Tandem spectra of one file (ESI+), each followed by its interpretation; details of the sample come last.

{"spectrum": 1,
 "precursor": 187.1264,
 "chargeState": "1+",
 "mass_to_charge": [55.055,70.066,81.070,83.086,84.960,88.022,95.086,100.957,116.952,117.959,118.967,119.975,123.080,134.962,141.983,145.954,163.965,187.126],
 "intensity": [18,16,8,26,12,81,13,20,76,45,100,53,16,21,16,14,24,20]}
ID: Tentative composition C9H19N2S+. Much of the strong signal is not assigned to this ion. Retention time: 6.3 min.

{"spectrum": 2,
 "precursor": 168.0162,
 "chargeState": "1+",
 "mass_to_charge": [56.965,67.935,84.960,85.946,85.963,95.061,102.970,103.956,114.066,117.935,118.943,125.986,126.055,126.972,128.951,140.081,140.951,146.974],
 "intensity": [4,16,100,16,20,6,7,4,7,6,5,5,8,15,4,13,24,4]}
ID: Reads as inorganic or metal-containing ion. Retention time: 6.4 min.

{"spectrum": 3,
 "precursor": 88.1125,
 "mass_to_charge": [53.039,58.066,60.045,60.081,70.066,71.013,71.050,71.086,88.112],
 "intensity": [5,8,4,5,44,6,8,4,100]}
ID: Tentative composition C5H14N+. Retention time: 6.5 min.

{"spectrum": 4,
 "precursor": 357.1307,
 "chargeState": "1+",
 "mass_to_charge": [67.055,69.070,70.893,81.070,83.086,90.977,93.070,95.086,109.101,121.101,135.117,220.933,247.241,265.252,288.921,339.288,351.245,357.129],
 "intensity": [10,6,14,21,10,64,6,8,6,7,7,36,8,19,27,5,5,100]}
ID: Tentative composition C15H26KO7+. This ion alone may not settle the call. Much of the strong signal is not assigned to this ion. Retention time: 6.7 min.

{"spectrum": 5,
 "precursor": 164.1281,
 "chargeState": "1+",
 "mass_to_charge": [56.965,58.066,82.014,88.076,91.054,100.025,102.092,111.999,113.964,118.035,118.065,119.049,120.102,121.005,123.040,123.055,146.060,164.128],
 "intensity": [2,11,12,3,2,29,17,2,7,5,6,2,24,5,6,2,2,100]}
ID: Tentative composition C7H18NO3+. The call may need more than this one scan. Retention time: 6.7 min.

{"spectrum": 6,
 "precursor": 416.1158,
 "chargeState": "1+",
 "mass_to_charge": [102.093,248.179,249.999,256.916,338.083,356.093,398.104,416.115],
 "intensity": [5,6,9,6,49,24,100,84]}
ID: Ion C15H23NNaO11+, likely [M+Na]+ of C15H23NO11; structure open. Retention time: 6.8 min.

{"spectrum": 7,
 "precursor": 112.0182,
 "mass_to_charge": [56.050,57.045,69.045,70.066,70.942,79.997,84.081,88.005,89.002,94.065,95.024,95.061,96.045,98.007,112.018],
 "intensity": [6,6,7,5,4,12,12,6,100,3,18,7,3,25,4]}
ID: No confident formula. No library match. Retention time: 6.8 min.

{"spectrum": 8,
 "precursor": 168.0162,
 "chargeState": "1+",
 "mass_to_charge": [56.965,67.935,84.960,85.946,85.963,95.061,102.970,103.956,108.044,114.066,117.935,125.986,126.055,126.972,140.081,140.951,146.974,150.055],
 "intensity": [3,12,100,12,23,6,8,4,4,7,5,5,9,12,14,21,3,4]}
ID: Reads as inorganic or metal-containing ion. Retention time: 6.8 min.

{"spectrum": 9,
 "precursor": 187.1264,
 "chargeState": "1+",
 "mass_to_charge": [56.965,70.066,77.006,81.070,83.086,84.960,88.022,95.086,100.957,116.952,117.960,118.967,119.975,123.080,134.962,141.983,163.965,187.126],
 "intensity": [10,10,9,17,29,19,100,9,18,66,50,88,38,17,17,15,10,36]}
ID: Tentative composition C9H19N2S+. Much of the strong signal is not assigned to this ion. Retention time: 6.9 min.

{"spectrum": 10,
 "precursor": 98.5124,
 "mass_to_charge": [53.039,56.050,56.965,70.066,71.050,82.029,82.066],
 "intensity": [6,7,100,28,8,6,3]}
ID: No confident formula. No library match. Retention time: 7.0 min.

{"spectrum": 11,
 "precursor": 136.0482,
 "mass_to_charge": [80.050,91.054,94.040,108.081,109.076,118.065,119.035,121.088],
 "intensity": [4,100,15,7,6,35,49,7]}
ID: Composition C4H7N3NaO+; not identified further. This ion alone may not settle the call. Retention time: 7.1 min.

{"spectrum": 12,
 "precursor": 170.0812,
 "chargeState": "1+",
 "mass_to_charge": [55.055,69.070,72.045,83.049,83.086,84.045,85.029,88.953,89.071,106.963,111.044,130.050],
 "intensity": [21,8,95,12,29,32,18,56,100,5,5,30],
 "label": ["C4H7+","C5H9+","C3H6NO+ (C5H6O2 lost)","C5H7O+ (C3H5NO2 lost)","C6H11+ (C2HNO3 lost)","C4H6NO+ (C4H6O2 lost)","C4H5O2+ (C4H7NO lost)","","","","C6H7O2+ (C2H5NO lost)","C5H8NO3+ (C3H4 lost)"]}
ID: Composition C8H12NO3+; not identified further. Retention time: 7.3 min.

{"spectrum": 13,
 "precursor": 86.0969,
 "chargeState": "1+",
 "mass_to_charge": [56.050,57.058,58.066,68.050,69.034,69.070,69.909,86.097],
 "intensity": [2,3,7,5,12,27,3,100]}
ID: Precursor loses NH3 to 69.070, C2H4 to 58.066. Low-mass fragments fit 69.070 C5H9+. No confident formula. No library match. Retention time: 7.3 min.

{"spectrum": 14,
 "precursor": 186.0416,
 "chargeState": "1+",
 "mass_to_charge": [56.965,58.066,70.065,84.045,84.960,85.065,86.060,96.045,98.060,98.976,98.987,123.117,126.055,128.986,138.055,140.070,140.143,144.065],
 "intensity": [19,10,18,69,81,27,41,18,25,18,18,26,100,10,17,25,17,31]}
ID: Low-mass fragments fit 98.060 C5H8NO+, 96.045 C5H6NO+, 84.045 C4H6NO+, 70.065 C4H8N+. Commonly read as 84.045 (glutamate or glutamine fragment), 70.065 (proline immonium), though other structures fit. No confident formula. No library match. Retention time: 7.4 min.

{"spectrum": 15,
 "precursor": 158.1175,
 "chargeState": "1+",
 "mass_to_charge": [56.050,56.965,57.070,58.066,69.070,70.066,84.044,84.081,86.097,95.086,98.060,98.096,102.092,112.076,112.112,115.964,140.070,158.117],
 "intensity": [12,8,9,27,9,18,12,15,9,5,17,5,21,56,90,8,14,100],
 "label": ["C3H6N+","","C4H9+","C3H8N+","C5H9+ (C3H7NO2 lost)","C4H8N+ (C4H8O2 lost)","C4H6NO+ (C4H10O lost)","C5H10N+ (C3H6O2 lost)","C5H12N+ (C3H4O2 lost)","C7H11+ (CH5NO2 lost)","C5H8NO+ (C3H8O lost)","C6H12N+ (C2H4O2 lost)","C5H12NO+ (C3H4O lost)","C6H10NO+ (C2H6O lost)","C7H14N+ (CH2O2 lost)","","","C8H16NO2+ (precursor)"]}
ID: Ion C8H16NO2+, likely [M+H]+ of C8H15NO2; structure open. Retention time: 7.4 min.

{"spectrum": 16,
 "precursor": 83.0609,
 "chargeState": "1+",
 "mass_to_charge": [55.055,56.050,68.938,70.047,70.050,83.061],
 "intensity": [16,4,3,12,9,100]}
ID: Precursor loses HCN to 56.050. Low-mass fragments fit 55.055 C4H7+. No confident formula. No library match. Retention time: 7.6 min.

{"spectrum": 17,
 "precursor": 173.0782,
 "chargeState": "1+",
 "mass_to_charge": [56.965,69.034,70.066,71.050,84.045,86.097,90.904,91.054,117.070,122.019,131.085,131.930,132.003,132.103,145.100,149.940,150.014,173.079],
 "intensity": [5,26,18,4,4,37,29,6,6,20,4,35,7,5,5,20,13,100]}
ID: No confident formula. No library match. Retention time: 7.6 min.

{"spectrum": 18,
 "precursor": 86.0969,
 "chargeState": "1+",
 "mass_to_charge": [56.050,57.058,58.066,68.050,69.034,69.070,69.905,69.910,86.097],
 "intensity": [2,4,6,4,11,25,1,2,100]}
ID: Precursor loses NH3 to 69.070, C2H4 to 58.066. Low-mass fragments fit 69.070 C5H9+. No confident formula. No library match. Retention time: 7.7 min.

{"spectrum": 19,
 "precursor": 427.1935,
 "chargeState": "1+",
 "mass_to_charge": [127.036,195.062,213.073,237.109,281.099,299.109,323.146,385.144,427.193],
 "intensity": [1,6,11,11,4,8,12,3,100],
 "label": ["C4H8NaO3+","C8H12NaO4+","C8H14NaO5+","C11H18NaO4+","C12H18NaO6+","","","","C19H32NaO9+ (precursor)"]}
ID: Ion C19H32NaO9+, likely [M+Na]+ of C19H32O9; structure open. Retention time: 7.7 min.
Possible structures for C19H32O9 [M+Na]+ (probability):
- 0.20 CC(O)CC(=O)OC(C)CC(=O)OC(C)CC(=O)OC(C)CC(=O)OC(C)C (in silico)
- 0.80 something else

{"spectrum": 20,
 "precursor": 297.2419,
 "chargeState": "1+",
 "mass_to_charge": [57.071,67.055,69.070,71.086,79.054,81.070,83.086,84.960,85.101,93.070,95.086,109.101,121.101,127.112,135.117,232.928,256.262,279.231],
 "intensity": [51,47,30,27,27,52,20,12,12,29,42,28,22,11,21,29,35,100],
 "label": ["C4H9+","C5H7+","C5H9+","C5H11+","C6H7+","C6H9+","C6H11+","","C6H13+","C7H9+","C7H11+","C8H13+","C9H13+","C8H15O+","C10H15+","","",""]}
ID: Composition C18H33O3+; not identified further. Retention time: 7.8 min.

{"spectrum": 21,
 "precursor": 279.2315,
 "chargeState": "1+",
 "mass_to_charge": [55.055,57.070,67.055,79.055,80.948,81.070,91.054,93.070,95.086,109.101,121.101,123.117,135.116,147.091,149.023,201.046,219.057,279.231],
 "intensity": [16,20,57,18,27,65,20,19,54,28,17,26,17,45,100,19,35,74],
 "label": ["C4H7+","C4H9+","C5H7+","C6H7+","","C6H9+","C7H7+","C7H9+","C7H11+","C8H13+","C9H13+","C9H15+","C10H15+","","","","","C18H31O2+ (precursor)"]}
ID: Composition C18H31O2+; not identified further. Class: Fatty Acyls. Retention time: 7.8 min.

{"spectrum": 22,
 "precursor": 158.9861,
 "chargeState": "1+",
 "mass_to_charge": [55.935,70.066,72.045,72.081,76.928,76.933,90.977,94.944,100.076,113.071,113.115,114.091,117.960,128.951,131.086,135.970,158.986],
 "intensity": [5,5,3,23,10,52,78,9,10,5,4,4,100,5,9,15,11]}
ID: Reads as inorganic or metal-containing ion. Retention time: 7.9 min.

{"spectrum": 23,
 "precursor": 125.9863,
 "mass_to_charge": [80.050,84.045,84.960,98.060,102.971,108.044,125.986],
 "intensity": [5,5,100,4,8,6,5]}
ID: Reads as calcium adduct ion (CaC3H4NO2+). Retention time: 7.9 min.

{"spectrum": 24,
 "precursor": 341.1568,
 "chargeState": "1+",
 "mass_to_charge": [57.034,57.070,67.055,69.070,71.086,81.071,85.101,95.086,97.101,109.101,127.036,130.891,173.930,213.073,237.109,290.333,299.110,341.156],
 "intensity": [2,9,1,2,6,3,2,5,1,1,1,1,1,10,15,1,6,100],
 "label": ["C3H5O+","C4H9+","C5H7+","C5H9+","C5H11+","C6H9+","C6H13+","C7H11+","C7H13+","C8H13+","C4H8NaO3+","","","C8H14NaO5+","C11H18NaO4+","","C12H20NaO7+ (C3H6 lost)","C15H26NaO7+ (precursor)"]}
ID: Tentative composition C15H26NaO7+. The call may need more than this one scan. Retention time: 7.9 min.

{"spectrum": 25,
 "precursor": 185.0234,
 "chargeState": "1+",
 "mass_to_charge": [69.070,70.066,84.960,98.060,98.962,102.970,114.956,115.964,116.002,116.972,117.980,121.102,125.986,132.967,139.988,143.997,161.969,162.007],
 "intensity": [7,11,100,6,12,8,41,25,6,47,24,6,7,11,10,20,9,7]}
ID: Reads as inorganic or metal-containing ion. Retention time: 7.9 min.

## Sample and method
Mass spectrometer: Q Exactive Plus
Run type: blank
Method: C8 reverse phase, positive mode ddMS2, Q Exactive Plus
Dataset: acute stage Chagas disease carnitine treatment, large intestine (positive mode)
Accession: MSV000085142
